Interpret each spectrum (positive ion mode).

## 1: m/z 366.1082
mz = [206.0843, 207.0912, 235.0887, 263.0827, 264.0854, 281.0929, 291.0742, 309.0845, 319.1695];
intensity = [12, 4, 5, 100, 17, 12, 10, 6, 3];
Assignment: Ion C19H16N3O5+, likely [M+H]+ of C19H15N3O5; structure open. RT 5.0 min.

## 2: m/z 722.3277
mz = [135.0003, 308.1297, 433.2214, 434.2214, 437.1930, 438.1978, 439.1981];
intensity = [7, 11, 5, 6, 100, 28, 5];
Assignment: Ranked ion formulas (unconfirmed): C29H58NO15P2+, score 0.14. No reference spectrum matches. RT 6.2 min.

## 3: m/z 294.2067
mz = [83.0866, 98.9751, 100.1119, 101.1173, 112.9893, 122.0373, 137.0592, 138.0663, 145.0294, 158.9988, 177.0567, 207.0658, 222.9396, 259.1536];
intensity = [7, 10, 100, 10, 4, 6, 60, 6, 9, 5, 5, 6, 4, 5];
label = ["C6H11+", "", "C6H14N+ (C11H14O3 lost)", "", "", "", "C8H9O2+ (C9H19NO lost)", "", "C9H5O2+ (C8H23NO lost)", "", "", "", "", ""]
Assignment: Ion formula probably C17H28NO3+. This spectrum alone may not be enough to confirm it. Confidence 0.75. RT 4.5 min.

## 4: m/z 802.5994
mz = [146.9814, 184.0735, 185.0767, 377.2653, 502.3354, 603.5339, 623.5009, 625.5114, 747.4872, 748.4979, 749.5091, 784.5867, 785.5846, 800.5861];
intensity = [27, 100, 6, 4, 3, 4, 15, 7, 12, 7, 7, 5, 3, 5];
label = ["", "C5H15NO4P+", "", "", "", "", "C34H72O7P+ (C10H13NO2 lost)", "", "", "", "", "C44H83NO8P+ (H2O lost)", "", ""]
Assignment: Ion C44H85NO9P+, likely [M+H]+ of C44H84NO9P; structure open. Class: Glycerophospholipids. Confidence 0.86. RT 8.2 min.

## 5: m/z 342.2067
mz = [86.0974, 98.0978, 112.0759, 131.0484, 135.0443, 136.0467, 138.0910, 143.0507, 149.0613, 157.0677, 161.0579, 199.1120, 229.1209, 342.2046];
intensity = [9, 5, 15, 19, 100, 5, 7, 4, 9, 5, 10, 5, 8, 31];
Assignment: Ranked ion formulas (unconfirmed): C21H28NO3+, score 0.77. If right, neutral C21H27NO3, [M+H]+. If C21H28NO3+: main product ions: 199.1120 C14H15O+, 138.0910 C8H12NO+, 135.0443 C8H7O2+, 131.0484 C9H7O+, 112.0759 C6H10NO+, 86.0974 C5H12N+. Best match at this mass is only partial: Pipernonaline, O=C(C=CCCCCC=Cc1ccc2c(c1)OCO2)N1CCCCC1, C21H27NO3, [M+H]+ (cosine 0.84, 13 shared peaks). RT 7.3 min.

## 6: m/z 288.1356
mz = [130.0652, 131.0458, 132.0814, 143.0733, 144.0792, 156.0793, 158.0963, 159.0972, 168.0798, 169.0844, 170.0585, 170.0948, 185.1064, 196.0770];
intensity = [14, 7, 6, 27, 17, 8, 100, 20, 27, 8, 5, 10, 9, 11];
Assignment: Small ions: 158.0963 C11H12N+, 132.0814 C9H10N+, 130.0652 C9H8N+. Ranked ion formulas (unconfirmed): C14H23ClNO3+, score 0.09. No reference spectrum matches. RT 3.1 min.

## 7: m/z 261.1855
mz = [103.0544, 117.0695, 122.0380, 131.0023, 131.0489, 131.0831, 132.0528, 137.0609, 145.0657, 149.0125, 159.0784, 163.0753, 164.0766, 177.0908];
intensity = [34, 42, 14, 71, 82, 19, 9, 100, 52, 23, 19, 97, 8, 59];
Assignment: Small ions: 131.0489 C9H7O+, 117.0695 C9H9+, 103.0544 C8H7+. No confident formula. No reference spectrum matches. RT 5.8 min.

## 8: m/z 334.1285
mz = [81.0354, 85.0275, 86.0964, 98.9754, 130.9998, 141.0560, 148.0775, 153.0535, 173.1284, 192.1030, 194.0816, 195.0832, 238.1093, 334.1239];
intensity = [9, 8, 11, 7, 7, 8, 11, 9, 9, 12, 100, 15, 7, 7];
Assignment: Small ions: 173.1284 C8H17N2O2+, 86.0964 C5H12N+. No confident formula. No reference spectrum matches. RT 3.8 min.

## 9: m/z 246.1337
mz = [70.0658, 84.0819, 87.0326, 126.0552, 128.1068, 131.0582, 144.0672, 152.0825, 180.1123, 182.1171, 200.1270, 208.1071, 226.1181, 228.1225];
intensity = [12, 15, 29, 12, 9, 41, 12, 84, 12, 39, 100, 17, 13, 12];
label = ["C4H8N+ (C7H12O5 lost)", "", "", "C6H8NO2+ (C5H12O3 lost)", "C7H14NO+ (C4H6O4 lost)", "", "", "C9H12O2+•", "", "C10H16NO2+ (CH2O2 + H2O lost)", "", "", "", "C11H18NO4+ (H2O lost)"]
Assignment: Ion formula C11H20NO5+; adduct and structure open. Another ion of the same compound would help confirm this. Confidence 0.98. RT 0.5 min.

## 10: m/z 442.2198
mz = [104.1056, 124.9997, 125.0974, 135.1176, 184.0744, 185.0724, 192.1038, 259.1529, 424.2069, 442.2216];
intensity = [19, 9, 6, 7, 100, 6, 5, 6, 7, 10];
label = ["", "C2H6O4P+", "", "C10H15+", "C5H15NO4P+", "", "", "", "", "C18H37NO9P+ (precursor)"]
Assignment: Ion formula probably C18H37NO9P+. Class: Glycerophospholipids. Confidence 0.69. RT 4.2 min.
Candidates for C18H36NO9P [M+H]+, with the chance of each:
CC(=O)OC(COCCCCCCCC(=O)O)COP(=O)([O-])OCC[N+](C)(C)C 0.13
other 0.87

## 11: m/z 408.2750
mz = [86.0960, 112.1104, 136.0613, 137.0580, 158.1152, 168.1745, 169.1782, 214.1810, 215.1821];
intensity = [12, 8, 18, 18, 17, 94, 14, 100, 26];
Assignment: Ranked ion formulas (unconfirmed): C23H38NO5+, score 0.70. If C23H38NO5+: peaks explained: 214.1810 C12H24NO2+, 168.1745 C11H22N+, 136.0613 C4H10NO4+, 86.0960 C5H12N+. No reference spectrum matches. RT 5.2 min.

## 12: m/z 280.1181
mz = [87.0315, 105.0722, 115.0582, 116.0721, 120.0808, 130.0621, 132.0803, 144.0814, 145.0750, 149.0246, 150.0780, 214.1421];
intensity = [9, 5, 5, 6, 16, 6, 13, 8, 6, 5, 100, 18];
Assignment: Ion formula C14H18NO5+; adduct and structure open. Another ion of the same compound would help confirm this. Much of the strong signal is not assigned to this ion. RT 0.9 min.

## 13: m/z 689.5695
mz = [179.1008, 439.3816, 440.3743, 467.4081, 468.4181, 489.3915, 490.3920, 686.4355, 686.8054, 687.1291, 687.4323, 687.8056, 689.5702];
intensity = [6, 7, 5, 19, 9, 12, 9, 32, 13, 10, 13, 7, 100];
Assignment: Ion formula C41H78NaO6+; adduct and structure open. RT 12.1 min.

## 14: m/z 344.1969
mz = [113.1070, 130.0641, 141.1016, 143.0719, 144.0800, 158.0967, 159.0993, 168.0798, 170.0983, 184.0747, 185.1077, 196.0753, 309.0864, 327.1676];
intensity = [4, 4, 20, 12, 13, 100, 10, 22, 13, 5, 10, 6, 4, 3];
label = ["C6H13N2+", "", "C7H13N2O+", "", "C10H10N+", "C11H12N+ (C8H14N2O3 lost)", "", "", "", "", "C12H13N2+ (C7H13NO3 lost)", "C13H10NO+ (C6H16N2O2 lost)", "", ""]
Assignment: Ion C19H26N3O3+, likely [M+H]+ of C19H25N3O3; structure open. This scan alone may not settle the call. Confidence 0.88. RT 4.3 min.

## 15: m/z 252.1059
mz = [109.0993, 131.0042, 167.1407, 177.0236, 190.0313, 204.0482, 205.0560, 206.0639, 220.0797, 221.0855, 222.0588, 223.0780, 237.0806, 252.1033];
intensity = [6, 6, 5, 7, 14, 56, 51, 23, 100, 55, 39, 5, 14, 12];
label = ["", "", "", "", "C10H8NOS+ (C3H10O lost)", "C11H10NOS+ (C2H8O lost)", "C11H11NOS+•", "C11H12NOS+ (C2H6O lost)", "C12H14NOS+ (CH4O lost)", "", "C11H12NO2S+ (C2H6 lost)", "C12H15O2S+ (CH3N lost)", "", "C13H18NO2S+ (precursor)"]
Assignment: Ion formula probably C13H18NO2S+. Confidence 0.79. RT 5.7 min.

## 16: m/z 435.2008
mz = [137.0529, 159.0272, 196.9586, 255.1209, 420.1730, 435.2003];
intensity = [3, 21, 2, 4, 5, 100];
label = ["", "C5H4N4NaO+", "", "C12H16N4NaO+ (C10H12O3 lost)", "", "C22H28N4NaO4+ (precursor)"]
Assignment: Ion formula probably C22H28N4NaO4+. This scan alone may not settle the call. Confidence 0.82. RT 5.4 min.

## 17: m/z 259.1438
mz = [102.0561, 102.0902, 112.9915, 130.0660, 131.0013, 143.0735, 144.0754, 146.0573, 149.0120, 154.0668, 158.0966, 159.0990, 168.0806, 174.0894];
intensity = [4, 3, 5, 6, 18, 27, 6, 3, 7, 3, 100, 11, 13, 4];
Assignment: Neutral losses: C3H9NO2 to 168.0806. Ranked ion formulas (unconfirmed): C15H19N2O2+, score 0.52. If right, neutral C15H18N2O2, [M+H]+. If C15H19N2O2+: assigned ions: 168.0806 C12H10N+, 158.0966 C11H12N+, 130.0660 C9H8N+. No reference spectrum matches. RT 4.3 min.

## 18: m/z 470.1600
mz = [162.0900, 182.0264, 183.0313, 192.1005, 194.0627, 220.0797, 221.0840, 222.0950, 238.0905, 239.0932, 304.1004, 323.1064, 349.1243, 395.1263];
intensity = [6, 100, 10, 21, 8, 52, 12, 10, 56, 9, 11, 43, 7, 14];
label = ["", "C8H8NO2S+", "", "", "C10H12NOS+", "C12H14NOS+", "", "C12H16NOS+", "C12H16NO2S+", "", "C16H18NO3S+ (C4H10N2O5 lost)", "C15H19N2O4S+ (C5H9NO4 lost)", "", "C18H23N2O6S+ (C2H5NO2 lost)"]
Assignment: Ion C20H28N3O8S+, likely [M+H]+ of C20H27N3O8S; structure open. This scan alone may not settle the call. Confidence 0.72. RT 4.5 min.

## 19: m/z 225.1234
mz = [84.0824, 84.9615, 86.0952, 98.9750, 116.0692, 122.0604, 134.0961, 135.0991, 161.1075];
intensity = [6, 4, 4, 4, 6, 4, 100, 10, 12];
label = ["", "", "", "", "", "", "C9H12N+ (C2H5NO3 lost)", "", "C10H13N2+ (CH2O2 + H2O lost)"]
Assignment: Ion formula probably C11H17N2O3+. This spectrum alone may not be enough to confirm it. Confidence 0.76. RT 2.5 min.
Candidates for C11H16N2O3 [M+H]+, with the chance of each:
2-amino-6-(2-formylpyrrol-1-yl)hexanoic acid, NC(CCCCn1cccc1C=O)C(=O)O 0.38
other 0.62

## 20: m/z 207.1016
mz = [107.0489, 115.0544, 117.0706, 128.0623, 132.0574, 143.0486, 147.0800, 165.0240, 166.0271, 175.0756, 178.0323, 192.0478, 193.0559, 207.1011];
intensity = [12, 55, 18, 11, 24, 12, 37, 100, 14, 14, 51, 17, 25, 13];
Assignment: Ion formula C12H15O3+; adduct and structure open. RT 5.8 min.

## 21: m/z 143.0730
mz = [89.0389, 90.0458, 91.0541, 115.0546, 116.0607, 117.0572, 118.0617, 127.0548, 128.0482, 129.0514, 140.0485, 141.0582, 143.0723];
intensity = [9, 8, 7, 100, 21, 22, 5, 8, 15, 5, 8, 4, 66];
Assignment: Small ions: 127.0548 C10H7+, 115.0546 C9H7+, 89.0389 C7H5+. No confident formula. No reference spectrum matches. RT 3.0 min.

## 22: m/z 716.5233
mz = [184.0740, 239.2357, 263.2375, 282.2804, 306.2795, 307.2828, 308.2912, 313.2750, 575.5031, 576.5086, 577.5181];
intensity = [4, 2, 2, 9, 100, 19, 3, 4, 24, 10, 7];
label = ["C5H15NO4P+", "", "", "", "C20H36NO+", "", "", "", "C37H67O4+ (C2H8NO4P lost)", "", "C37H69O4+ (C2H6NO4P lost)"]
Assignment: [M+H]+ of C39H74NO8P; a weak lead is LNAPE 16:0/N-18:2, CCCCCC=CCC=CCCCCCCCC(=O)NCCOP(=O)(O)OCC(O)COC(=O)CCCCCCCCCCCCCCC or something close to it. Confidence 0.67. RT 9.6 min.
Candidates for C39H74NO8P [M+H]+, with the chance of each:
LNAPE 16:0/N-18:2, CCCCCC=CCC=CCCCCCCCC(=O)NCCOP(=O)(O)OCC(O)COC(=O)CCCCCCCCCCCCCCC 0.67
CCCCCC=CCC=CCCCCCCCC(=O)NCCOP(=O)(O)OCC(COCCCCCCCCCCCCCC)OC(C)=O 0.08
CCCCCC=CCC=CCCCCCCCC(=O)NCCOP(=O)(O)OCC(COCCCCCCCCCCC(C)C)OC(=O)CC 0.04
other 0.21

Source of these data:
Source given for the study: food metagenome
Mass spectrometer: maXis
Preparation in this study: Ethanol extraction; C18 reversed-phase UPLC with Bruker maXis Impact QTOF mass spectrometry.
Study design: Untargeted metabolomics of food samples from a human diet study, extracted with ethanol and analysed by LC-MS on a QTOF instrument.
Sample metadata: material: food; method: C18 RP-UPLC, Bruker maXis Impact QTOF; extract: ethanol
Project: ONR - Human Diet - QTOF
Accession: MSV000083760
